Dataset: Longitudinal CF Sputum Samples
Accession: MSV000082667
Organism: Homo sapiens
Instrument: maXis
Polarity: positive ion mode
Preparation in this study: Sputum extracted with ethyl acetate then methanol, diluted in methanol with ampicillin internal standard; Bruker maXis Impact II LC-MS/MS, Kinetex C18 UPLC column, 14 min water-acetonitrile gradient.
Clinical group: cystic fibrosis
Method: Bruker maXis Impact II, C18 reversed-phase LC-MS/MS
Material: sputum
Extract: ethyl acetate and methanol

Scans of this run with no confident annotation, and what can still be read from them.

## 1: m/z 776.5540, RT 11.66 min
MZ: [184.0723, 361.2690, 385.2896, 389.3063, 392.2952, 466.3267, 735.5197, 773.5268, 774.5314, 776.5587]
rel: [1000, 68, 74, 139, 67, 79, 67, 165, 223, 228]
Tentative composition C45H79NO7P+. This scan alone may not settle the call.
Fragment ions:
- 385.2896 C29H37+
- 389.3063 C25H41O3+
- 392.2952 C27H38NO+
- 776.5587 precursor

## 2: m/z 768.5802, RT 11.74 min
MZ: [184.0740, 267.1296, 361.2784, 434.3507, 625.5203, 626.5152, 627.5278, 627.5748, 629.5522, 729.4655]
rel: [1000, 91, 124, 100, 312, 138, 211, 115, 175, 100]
Tentative composition C44H81NO7P+. The selected precursor is its M+2 isotope peak.

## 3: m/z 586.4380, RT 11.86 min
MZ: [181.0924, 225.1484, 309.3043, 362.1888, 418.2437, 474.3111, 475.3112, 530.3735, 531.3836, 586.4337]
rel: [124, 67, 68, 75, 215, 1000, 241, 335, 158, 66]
Likely formula C36H60NO3P ([M+H]+, ion C36H61NO3P+). Class: Benzene and substituted derivatives. This scan alone may not settle the call.
Fragment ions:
- 362.1888 C20H29NO3P+
- 474.3111 C28H45NO3P+
- 530.3735 C32H53NO3P+ loss of C4H8
- 531.3836 C32H54NO3P+•
- 586.4337 precursor

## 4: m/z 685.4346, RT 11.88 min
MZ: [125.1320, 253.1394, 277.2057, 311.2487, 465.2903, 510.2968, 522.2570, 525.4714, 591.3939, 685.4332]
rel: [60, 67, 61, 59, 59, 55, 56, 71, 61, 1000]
Tentative composition C42H63NaO4P+. Another ion of the same compound would help confirm this.

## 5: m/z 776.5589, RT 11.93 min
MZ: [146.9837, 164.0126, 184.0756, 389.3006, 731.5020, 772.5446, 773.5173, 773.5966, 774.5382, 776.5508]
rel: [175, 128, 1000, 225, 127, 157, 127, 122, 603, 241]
Tentative composition C45H79NO7P+. This scan alone may not settle the call.
Fragment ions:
- 146.9837 C4H4O4P+
- 731.5020 C43H72O7P+ loss of C2H7N
- 776.5508 precursor

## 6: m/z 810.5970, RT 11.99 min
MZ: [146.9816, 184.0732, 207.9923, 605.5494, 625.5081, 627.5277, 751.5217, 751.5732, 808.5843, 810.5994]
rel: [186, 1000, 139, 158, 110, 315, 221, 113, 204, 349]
Probably PC 38:4, C46H84NO8P, as [M+H]+.
Fragment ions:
- 207.9923 C9H5O4P+•
- 605.5494 C39H73O4+
- 625.5081 C40H67NO4+•
- 810.5994 precursor

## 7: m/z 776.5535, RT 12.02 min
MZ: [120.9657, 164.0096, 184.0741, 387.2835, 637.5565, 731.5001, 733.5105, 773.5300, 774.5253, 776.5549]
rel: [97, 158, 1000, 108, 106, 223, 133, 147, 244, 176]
Tentative composition C45H79NO7P+. This scan alone may not settle the call.
Fragment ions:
- 637.5565 C43H73O3+
- 731.5001 C43H72O7P+ loss of C2H7N
- 776.5549 precursor

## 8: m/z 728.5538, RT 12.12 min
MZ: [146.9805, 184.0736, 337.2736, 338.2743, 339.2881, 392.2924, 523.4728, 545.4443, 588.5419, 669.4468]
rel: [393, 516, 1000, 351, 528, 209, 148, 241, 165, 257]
Tentative composition C41H79NO7P+. Class: Glycerophospholipids. This scan alone may not settle the call.
Fragment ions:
- 337.2736 C21H37O3+
- 339.2881 C21H39O3+
- 392.2924 C20H43NO4P+
- 523.4728 C33H63O4+
- 545.4443 C34H59NO4+•

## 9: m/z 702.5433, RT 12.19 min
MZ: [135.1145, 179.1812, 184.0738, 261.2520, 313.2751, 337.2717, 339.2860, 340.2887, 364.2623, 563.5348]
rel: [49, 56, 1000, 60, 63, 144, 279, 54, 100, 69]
The ion is C39H77NO7P+. This scan alone may not settle the call.
Fragment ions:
- 313.2751 C19H37O3+

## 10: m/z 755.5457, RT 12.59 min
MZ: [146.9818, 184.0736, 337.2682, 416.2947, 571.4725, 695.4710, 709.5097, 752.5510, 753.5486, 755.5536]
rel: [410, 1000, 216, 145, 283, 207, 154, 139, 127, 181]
No annotation.

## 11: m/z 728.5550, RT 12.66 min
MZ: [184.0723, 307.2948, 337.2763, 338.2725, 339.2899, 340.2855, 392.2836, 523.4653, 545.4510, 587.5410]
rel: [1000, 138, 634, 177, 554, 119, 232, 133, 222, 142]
Tentative composition C41H79NO7P+. Class: Glycerophospholipids.
Fragment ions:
- 337.2763 C24H35N+•
- 339.2899 C21H39O3+
- 340.2855 C20H38NO3+
- 587.5410 C39H71O3+

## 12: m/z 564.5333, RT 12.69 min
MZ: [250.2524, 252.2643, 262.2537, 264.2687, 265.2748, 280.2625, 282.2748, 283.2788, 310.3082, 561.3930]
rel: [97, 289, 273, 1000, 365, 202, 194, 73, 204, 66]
Probably Cer 36:2;O2, C36H69NO3, as [M+H]+.
Fragment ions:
- 250.2524 C17H32N+
- 262.2537 C18H32N+
- 264.2687 C18H34N+
- 280.2625 C18H34NO+

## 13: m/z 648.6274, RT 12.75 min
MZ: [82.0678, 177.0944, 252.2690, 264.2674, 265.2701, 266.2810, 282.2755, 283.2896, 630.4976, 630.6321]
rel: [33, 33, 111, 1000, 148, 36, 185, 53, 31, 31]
Probably Cer 42:2;O2, C42H81NO3, as [M+H]+. This scan alone may not settle the call.
Fragment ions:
- 252.2690 C17H34N+
- 264.2674 C18H34N+

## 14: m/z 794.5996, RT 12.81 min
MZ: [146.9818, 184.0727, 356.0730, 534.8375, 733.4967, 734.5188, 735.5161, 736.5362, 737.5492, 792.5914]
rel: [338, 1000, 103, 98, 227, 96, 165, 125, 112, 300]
The ion is C46H85NO7P+. This scan alone may not settle the call.

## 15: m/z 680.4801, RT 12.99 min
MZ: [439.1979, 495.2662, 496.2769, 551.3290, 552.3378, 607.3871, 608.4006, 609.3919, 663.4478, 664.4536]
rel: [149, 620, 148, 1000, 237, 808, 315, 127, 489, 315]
Likely Tris(2,4-di-tert-butylphenyl)phosphate, CC(C)(C)c1ccc(OP(=O)(Oc2ccc(C(C)(C)C)cc2C(C)(C)C)Oc2ccc(C(C)(C)C)cc2C(C)(C)C)c(C(C)(C)C)c1 (C42H63O4P, [M+NH4]+). Class: Organic phosphoric acids and derivatives. This scan alone may not settle the call.
Fragment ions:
- 495.2662 C30H40O4P+
- 551.3290 C34H48O4P+
- 552.3378 C34H49O4P+•
- 608.4006 C38H57O4P+•
Ranked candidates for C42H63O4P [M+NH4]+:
- Tris(2,4-di-tert-butylphenyl)phosphate, CC(C)(C)c1ccc(OP(=O)(Oc2ccc(C(C)(C)C)cc2C(C)(C)C)Oc2ccc(C(C)(C)C)cc2C(C)(C)C)c(C(C)(C)C)c1, p=75%
- not listed, p=25%

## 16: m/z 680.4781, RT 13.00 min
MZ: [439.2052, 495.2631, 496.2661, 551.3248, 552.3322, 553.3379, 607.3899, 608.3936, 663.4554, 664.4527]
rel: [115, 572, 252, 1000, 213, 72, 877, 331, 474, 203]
Tentative composition C42H67NO4P+.

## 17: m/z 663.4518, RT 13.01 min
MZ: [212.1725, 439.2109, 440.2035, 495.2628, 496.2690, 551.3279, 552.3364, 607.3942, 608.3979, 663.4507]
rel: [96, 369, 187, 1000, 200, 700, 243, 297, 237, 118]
[M+H]+ of C42H63O4P; best candidate, uncertain: Tris(2,4-di-tert-butylphenyl)phosphate, CC(C)(C)c1ccc(OP(=O)(Oc2ccc(C(C)(C)C)cc2C(C)(C)C)Oc2ccc(C(C)(C)C)cc2C(C)(C)C)c(C(C)(C)C)c1.

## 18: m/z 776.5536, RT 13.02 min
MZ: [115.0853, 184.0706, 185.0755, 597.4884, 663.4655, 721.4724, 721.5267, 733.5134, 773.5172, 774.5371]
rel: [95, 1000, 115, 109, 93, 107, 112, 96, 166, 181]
Tentative composition C45H79NO7P+. This scan alone may not settle the call.

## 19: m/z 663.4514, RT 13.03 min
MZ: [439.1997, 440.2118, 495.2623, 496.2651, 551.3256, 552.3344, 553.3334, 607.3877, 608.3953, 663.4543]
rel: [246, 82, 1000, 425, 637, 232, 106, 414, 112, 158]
The ion is C42H64O4P+. This scan alone may not settle the call.

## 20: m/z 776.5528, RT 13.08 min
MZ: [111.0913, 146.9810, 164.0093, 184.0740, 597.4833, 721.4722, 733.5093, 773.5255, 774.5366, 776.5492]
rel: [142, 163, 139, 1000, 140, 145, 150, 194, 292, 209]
Tentative composition C45H79NO7P+. This scan alone may not settle the call.

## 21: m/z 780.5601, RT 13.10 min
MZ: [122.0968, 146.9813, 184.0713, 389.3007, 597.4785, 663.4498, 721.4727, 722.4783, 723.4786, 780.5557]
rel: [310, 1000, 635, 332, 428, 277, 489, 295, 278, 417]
Small ions: 122.0968 C8H12N+.

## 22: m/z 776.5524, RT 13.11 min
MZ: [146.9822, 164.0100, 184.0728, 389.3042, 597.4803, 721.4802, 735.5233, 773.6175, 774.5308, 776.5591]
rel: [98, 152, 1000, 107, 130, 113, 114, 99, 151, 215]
Tentative composition C45H79NO7P+.
Fragment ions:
- 164.0100 C4H7NO4P+
- 389.3042 C25H41O3+
- 735.5233 C42H74NO7P+•
- 776.5591 precursor

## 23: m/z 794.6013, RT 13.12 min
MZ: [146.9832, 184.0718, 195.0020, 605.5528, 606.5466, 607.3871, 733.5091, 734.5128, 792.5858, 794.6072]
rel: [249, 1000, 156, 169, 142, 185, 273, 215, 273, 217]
Tentative composition C46H85NO7P+.

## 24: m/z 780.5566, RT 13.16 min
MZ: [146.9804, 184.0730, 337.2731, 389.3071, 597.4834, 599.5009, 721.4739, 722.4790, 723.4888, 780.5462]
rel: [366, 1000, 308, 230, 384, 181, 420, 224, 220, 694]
Probably PC 36:5, C44H78NO8P, as [M+H]+.
Fragment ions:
- 337.2731 C21H37O3+
- 597.4834 C32H70O7P+
- 599.5009 C39H67O4+
- 722.4790 C40H69NO8P+ loss of C4H10
- 780.5462 precursor

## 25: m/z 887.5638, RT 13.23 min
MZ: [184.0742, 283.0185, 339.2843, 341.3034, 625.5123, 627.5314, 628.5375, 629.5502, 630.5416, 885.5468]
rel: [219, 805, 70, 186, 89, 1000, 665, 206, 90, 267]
A weak lead: PI 38:4, C47H83O13P, [M+H]+. This scan alone may not settle the call.
Fragment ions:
- 341.3034 C21H41O3+
- 627.5314 C41H71O4+
- 629.5502 C41H73O4+

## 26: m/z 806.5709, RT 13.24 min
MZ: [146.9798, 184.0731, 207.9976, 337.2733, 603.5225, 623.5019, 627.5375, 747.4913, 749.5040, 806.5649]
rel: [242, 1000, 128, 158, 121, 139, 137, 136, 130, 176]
Likely formula C46H80NO8P ([M+H]+, ion C46H81NO8P+). This scan alone may not settle the call.
Fragment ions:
- 337.2733 C21H37O3+
- 806.5649 precursor

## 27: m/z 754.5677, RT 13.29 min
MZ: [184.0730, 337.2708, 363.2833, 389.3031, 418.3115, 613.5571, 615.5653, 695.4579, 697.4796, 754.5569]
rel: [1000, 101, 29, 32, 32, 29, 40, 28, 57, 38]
Tentative composition C43H81NO7P+.

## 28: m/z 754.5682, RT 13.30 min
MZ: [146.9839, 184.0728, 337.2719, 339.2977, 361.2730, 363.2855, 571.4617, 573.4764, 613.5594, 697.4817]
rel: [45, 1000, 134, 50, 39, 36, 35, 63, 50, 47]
Tentative composition C43H81NO7P+.
Fragment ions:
- 146.9839 C4H4O4P+
